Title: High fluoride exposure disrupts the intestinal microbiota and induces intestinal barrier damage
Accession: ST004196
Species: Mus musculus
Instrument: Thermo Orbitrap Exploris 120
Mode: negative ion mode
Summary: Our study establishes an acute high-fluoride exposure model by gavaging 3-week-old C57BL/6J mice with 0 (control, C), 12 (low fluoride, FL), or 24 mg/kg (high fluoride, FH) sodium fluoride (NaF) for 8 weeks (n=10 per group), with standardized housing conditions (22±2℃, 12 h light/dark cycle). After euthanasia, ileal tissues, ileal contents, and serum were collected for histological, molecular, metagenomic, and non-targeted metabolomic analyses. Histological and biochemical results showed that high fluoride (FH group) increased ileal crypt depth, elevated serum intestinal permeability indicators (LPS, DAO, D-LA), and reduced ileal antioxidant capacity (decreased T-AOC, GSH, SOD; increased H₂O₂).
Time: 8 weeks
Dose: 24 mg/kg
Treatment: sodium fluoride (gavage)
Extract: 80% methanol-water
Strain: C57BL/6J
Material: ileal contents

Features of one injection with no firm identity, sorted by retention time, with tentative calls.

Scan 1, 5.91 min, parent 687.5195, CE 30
  96.9598  1
  116.9284  2
  168.0431  1
  279.2312  1
  297.2426  14 (C18H33O3-)
  407.2787  22 (C24H39O5-)
  408.2813  1
  496.7762  1
  687.5198  100 (C42H71O7- (precursor))
ID: Best ion formula, uncertain: C42H71O7-.

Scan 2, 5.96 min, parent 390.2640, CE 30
  60.9931  4
  72.0454  7 (C3H6NO-)
  74.0246  58 (C2H4NO2-)
  80.0443  3
  84.0454  8 (C4H6NO-)
  104.0350  29 (C3H6NO3-)
  159.0834  3
  177.1653  6 (C13H21-)
  193.0457  3
  202.9289  4
  231.2112  4
  255.2324  12 (C16H31O2-)
  259.2422  6 (C19H31-)
  285.2208  5 (C20H29O-)
  328.2646  18 (C22H34NO- loss of CH2O3)
  342.2425  10 (C22H32NO2- loss of CH4O2)
  360.2532  100 (C22H34NO3- loss of CH2O)
  390.2645  56 (C23H36NO4- (precursor))
ID: Tentatively the lipid FA 20:4 amide of serine (C23H37NO4, [M-H]-).

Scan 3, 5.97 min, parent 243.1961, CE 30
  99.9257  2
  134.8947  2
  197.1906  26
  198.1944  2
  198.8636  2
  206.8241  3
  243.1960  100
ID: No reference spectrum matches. Candidate ion formulas, none certain: C14H27O3- (score 0.67, explains 42%). Losses from the precursor: CH2O2 to 197.1906.

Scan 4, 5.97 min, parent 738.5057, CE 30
  116.9283  2
  152.9955  10 (C3H6O5P-)
  279.2324  100 (C18H31O2-)
  280.2365  3
  458.2654  6 (C23H41NO6P-)
  738.5128  42 (C41H73NO8P- (precursor))
ID: C41H73NO8P-; most likely C41H74NO8P as [M-H]-. No structure assigned. Class: Glycerophospholipids.
Candidates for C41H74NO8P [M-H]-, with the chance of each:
0.30 LNAPE 18:2/N-18:2, CCCCCC=CCC=CCCCCCCCC(=O)NCCOP(=O)(O)OCC(O)COC(=O)CCCCCCCC=CCC=CCCCCC
0.70 not listed

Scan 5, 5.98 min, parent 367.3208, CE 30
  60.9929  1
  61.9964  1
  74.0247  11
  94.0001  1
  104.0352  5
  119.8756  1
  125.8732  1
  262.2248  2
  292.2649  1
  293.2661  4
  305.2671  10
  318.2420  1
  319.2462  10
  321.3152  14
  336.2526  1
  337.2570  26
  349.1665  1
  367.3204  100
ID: The ion is C23H43O3-. A better scan would help confirm this.

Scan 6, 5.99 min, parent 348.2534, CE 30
  88.0402  100 (C3H6NO2-)
  116.9288  2
  269.0451  5
  348.2536  47 (C21H34NO3- (precursor))
ID: Tentatively the lipid FA 18:3 amide of alanine (C21H35NO3, [M-H]-).

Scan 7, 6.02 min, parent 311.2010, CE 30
  74.0246  1
  149.0969  17 (C10H13O-)
  311.2006  100 (C21H27O2- (precursor))
ID: C21H27O2-; most likely C21H28O2 as [M-H]-. No structure assigned. Class: Benzene and substituted derivatives. A better scan would help confirm this.

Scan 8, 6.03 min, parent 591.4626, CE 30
  80.9656  1
  100.9330  2
  113.0239  1 (C5H5O3-)
  116.9283  2
  211.1334  16 (C12H19O3-)
  315.0536  1
  415.3237  1
  435.3454  1
  443.3560  1
  461.3628  3 (C29H49O4-)
  548.3107  1
  573.4523  8 (C36H61O5- loss of H2O)
  591.4622  100 (C36H63O6- (precursor))
ID: C36H63O6-; most likely C36H64O6 as [M-H]-. No structure assigned. Class: Fatty Acyls. A better scan would help confirm this.

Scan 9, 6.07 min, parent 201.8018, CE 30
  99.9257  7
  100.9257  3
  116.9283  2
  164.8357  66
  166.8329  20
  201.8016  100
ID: Likely inorganic or metal-containing ion.

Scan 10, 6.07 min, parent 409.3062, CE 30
  78.9589  1
  101.0719  2
  109.0406  2 (C5H5N2O-)
  127.0511  41 (C5H7N2O2-)
  128.0352  5 (C5H6NO3-)
  130.0876  1
  145.0616  44 (C5H9N2O3-)
  152.9956  7
  280.2646  4 (C18H34NO-)
  347.2496  1
  347.3055  37 (C22H39N2O- loss of CH2O3)
  365.3152  9
  391.2958  10 (C23H39N2O3- loss of H2O)
  409.3063  100 (C23H41N2O4- (precursor))
ID: Tentatively the lipid FA 18:1 amide of glutamine (C23H42N2O4, [M-H]-).

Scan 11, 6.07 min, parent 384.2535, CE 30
  72.0455  5 (C3H6NO-)
  74.0246  100 (C2H4NO2-)
  102.0559  3
  128.0352  10 (C5H6NO3-)
  255.2316  12
  340.2851  7
ID: Likely the lipid FA 22:6 amide of glycine (C24H35NO3, [M-H]-).

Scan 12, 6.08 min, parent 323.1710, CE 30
  123.0915  11
  163.0824  11
  167.0569  12
  277.1655  100 (C13H25O6- loss of CH2O2)
ID: Best ion formula, uncertain: C14H27O8-. A better scan would help confirm this.

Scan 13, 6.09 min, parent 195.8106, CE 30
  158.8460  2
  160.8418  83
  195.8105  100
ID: Likely inorganic or metal-containing ion. A better scan would help confirm this.

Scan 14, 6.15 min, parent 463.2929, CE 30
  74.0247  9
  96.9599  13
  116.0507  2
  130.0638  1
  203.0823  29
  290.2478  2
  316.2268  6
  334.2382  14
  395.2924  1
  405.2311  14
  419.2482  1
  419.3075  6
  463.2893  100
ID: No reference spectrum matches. No confident formula.

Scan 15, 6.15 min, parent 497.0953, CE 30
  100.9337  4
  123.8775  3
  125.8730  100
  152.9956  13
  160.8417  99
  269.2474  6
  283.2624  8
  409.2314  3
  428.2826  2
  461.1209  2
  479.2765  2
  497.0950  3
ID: Likely inorganic or metal-containing ion.

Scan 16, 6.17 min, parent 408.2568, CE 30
  59.9645  2
  99.9267  3
  100.0396  3
  103.8879  2
  148.0436  100 (C5H10NO2S-)
  152.9948  3
  290.2455  3
  302.2487  17 (C20H32NO-)
  316.2642  21 (C21H34NO- loss of C2H4O2S)
  330.2365  3
  360.2536  48 (C22H34NO3- loss of CH4S)
  364.2628  4
  408.2550  88 (C23H38NO3S- (precursor))
ID: Tentatively the lipid FA 18:3 amide of methionine (C23H39NO3S, [M-H]-).

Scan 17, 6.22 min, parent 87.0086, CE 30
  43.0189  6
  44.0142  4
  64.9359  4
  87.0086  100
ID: The ion is C3H3O3-.

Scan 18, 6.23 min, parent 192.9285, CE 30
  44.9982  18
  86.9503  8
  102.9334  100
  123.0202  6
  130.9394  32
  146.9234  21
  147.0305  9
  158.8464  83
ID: Likely inorganic or metal-containing ion.

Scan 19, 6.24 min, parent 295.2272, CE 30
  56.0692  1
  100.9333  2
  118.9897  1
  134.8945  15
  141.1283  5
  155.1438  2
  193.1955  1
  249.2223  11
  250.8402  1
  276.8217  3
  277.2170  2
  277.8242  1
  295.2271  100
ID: The ion is C18H31O3-.

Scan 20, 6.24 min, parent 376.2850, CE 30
  114.0921  4
  116.0715  100 (C5H10NO2-)
  332.2955  4 (C22H38NO- loss of CO2)
  376.2847  85 (C23H38NO3- (precursor))
ID: Likely the lipid FA 18:3 amide of valine (C23H39NO3, [M-H]-).

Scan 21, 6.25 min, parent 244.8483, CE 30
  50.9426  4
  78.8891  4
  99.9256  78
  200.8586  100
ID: Likely inorganic or metal-containing ion.

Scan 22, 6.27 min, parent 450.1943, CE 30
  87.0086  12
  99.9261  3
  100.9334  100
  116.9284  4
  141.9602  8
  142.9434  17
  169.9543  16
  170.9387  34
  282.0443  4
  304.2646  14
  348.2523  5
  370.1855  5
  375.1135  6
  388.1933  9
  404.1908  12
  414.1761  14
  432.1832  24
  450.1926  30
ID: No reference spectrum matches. No confident formula. Losses from the precursor: H2O to 432.1832.

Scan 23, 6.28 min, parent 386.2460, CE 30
  72.9160  4
  88.0403  35 (C3H6NO2-)
  339.2697  4
  348.9762  4
  350.2688  100 (C21H36NO3- loss of HCl)
ID: Tentatively the lipid FA 18:2 amide of alanine (C21H37NO3, [M+Cl]-). Another ion of the same compound would help confirm this.

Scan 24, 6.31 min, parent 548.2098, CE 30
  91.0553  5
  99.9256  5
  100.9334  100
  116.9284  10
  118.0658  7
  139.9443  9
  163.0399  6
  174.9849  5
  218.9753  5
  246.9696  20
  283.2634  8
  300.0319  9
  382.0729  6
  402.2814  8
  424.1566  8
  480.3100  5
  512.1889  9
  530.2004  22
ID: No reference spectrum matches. No confident formula. Losses from the precursor: H2O to 530.2004.

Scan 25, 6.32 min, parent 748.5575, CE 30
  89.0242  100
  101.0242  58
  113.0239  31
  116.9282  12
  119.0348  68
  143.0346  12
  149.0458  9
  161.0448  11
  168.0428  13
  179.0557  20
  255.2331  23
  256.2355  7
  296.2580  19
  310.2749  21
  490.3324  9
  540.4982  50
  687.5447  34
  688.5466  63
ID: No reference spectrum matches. Candidate ion formulas, none certain: C40H78NO11- (score 0.62, explains 76%). If C40H78NO11-: peaks explained: 540.4982 C33H66NO4-, 310.2749 C19H36NO2-, 296.2580 C18H34NO2-, 255.2331 C16H31O2-, 179.0557 C6H11O6-, 161.0448 C6H9O5-, 149.0458 C5H9O5-, 143.0346 C6H7O4-, 119.0348 C4H7O4-, 113.0239 C5H5O3-, 101.0242 C4H5O3-, 89.0242 C3H5O3-.
